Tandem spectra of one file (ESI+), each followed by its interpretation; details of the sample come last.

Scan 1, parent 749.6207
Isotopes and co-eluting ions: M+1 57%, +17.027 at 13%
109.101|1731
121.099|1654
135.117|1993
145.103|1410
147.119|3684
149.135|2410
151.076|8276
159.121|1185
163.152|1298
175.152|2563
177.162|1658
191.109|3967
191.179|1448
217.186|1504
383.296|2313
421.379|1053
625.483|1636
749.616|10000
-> By mass alone: 135.117 C10H15+, 109.101 C8H13+. RT = 329 s Collision energy 20.

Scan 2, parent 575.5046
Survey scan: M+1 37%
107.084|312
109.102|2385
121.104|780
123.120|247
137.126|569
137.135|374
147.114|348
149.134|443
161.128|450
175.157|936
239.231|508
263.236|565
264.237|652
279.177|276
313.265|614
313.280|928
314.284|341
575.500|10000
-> Best ion formula, uncertain: C37H67O4+. A better scan would help confirm this. RT = 307 s Collision energy 20.

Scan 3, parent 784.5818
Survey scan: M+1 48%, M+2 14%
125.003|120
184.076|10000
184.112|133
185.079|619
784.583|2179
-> Likely formula C44H82NO8P ([M+H]+, ion C44H83NO8P+). RT = 256 s Collision energy 20.
Peak formulas, by exact mass: 784.583 = C44H83NO8P+ (precursor); 184.076 = C12H10NO+

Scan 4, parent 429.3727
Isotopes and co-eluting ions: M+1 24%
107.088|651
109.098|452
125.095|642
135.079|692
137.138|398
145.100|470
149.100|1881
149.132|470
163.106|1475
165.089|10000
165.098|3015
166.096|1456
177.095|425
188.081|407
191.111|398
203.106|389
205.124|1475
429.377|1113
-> Composition C29H49O2+; not identified further. Much of the strong signal is not assigned to this ion. RT = 289 s Collision energy 20.

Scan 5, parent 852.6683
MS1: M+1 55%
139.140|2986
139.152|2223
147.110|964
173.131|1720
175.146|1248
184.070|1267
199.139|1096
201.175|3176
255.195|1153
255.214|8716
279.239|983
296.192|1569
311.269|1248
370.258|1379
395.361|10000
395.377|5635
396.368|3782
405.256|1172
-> Best ion formula, uncertain: C53H90NO7+. A better scan would help confirm this. Much of the strong signal is not assigned to this ion. RT = 333 s Collision energy 20.

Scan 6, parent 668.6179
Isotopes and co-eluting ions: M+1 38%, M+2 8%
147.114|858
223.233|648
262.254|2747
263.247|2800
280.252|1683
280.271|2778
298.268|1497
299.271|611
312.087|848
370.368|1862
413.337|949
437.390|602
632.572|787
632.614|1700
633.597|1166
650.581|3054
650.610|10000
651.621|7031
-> A weak lead: Cer 41:1;O4, C41H81NO5, [M+H]+. RT = 327 s Collision energy 20.
Peak formulas, by exact mass: 650.610 = C41H80NO4+ (loss of H2O); 370.368 = C23H48NO2+; 262.254 = C18H32N+

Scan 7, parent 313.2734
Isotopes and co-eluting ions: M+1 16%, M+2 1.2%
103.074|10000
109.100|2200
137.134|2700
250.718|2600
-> Best ion formula, uncertain: C19H37O3+. A better scan would help confirm this. RT = 304 s Collision energy 20.

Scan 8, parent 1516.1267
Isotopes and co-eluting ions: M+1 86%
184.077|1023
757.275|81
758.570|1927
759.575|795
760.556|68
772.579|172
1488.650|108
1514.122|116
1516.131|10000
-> Composition C84H161N2O16P2+; not identified further. Another ion of the same compound would help confirm this. RT = 251 s Collision energy 20.

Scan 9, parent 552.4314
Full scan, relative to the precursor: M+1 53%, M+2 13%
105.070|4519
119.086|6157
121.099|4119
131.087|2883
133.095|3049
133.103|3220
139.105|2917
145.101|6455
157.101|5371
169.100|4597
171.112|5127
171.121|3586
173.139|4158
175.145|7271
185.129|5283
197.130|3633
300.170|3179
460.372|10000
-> By mass alone: 173.139 C7H17N4O+, 157.101 C12H13+, 145.101 C11H13+, 119.086 C9H11+, 105.070 C8H9+. RT = 319 s Collision energy 20.

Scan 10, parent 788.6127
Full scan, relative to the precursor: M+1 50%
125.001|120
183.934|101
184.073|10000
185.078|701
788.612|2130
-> Likely formula C44H86NO8P ([M+H]+, ion C44H87NO8P+). A better scan would help confirm this. RT = 298 s Collision energy 20.
Peak formulas, by exact mass: 788.612 = C44H87NO8P+ (precursor); 184.073 = C5H15NO4P+

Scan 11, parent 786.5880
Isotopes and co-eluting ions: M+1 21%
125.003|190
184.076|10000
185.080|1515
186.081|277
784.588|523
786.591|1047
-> Probably PC 36:3, C44H82NO8P, as [M+H]+. The selected precursor is its M+2 isotope peak. RT = 257 s Collision energy 20.

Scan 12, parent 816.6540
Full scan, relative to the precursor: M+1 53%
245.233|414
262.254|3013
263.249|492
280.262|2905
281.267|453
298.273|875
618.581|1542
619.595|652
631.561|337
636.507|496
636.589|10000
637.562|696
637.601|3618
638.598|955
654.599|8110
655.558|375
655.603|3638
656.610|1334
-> A weak lead: HexCer 40:1;O4, C46H89NO10, [M+H]+. RT = 288 s Collision energy 20.
Peak formulas, by exact mass: 656.610 = C44H80O3+•; 654.599 = C40H80NO5+ (loss of C6H10O5); 636.589 = C40H78NO4+ (loss of C6H12O6); 636.507 = C34H70NO9+ (loss of C12H20O); 618.581 = C40H76NO3+ (loss of C6H14O7); 298.273 = C18H36NO2+; 280.262 = C18H34NO+; 262.254 = C18H32N+

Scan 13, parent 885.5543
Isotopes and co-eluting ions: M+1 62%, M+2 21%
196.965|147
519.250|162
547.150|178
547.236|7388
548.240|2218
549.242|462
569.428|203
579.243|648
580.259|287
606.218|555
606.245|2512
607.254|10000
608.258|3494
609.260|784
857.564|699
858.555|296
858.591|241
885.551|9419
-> Likely formula C55H72N4O6 ([M+H]+, ion C55H73N4O6+). RT = 309 s Collision energy 20.
Peak formulas, by exact mass: 885.551 = C55H73N4O6+ (precursor); 607.254 = C35H35N4O6+; 606.245 = C35H34N4O6+•; 547.236 = C33H31N4O4+
Chance of each structure for C55H72N4O6 [M+H]+: C=CC1=C(C)C2=NC1=CC1=NC(=C(CC)C1=CO)C=c1[nH]c3c(c1C)C(=O)C(C(=O)OC)C=3C1=NC(=C2)C(C)C1CCC(=O)OCC=C(C)CCCC(C)CCCC(C)CCCC(C)C (30%); C=CC1=C(C)C2=NC1=CC1=NC(=CC3=NC4=C(C5=NC(=C2)C(C)C5CCC(=O)OCC=C(C)CCCC(C)CCCC(C)CCCC(C)C)C(O)(C(=O)OC)C(=O)C4=C3C)C(CC)=C1C (7%); C=CC1=C2C=C3N=C(C=c4[nH]c5c(c4C)C(=O)C(C(=O)OC)C=5C4=NC(=CC(=N2)C1=CO)C(C)C4CCC(=O)OCC=C(C)CCCC(C)CCCC(C)CCCC(C)C)C(CC)=C3C (4%); other (59%)

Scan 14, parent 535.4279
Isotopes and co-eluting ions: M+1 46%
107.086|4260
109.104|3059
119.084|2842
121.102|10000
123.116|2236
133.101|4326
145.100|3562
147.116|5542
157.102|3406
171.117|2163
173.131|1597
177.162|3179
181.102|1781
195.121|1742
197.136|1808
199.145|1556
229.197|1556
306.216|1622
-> Best ion formula, uncertain: C40H55+. RT = 326 s Collision energy 20.
Peak formulas, by exact mass: 181.102 = C14H13+; 173.131 = C13H17+; 171.117 = C13H15+; 157.102 = C12H13+; 147.116 = C11H15+; 133.101 = C10H13+; 123.116 = C9H15+; 121.102 = C9H13+; 107.086 = C8H11+

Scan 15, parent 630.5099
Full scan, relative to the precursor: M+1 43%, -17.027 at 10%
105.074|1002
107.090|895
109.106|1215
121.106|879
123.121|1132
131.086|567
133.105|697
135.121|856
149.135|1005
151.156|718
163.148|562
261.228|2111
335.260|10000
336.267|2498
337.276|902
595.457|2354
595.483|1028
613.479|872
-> Composition C39H68NO5+; not identified further. A better scan would help confirm this. RT = 258 s Collision energy 20.

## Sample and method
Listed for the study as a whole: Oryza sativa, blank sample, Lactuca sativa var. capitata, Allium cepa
MS platform: Waters Xevo G2 Q-Tof
Run details: organism: Cichorium intybus; growth med: soil (promix and vermiculite); tissue: leaf, stem; cultivar: Trevino
Project: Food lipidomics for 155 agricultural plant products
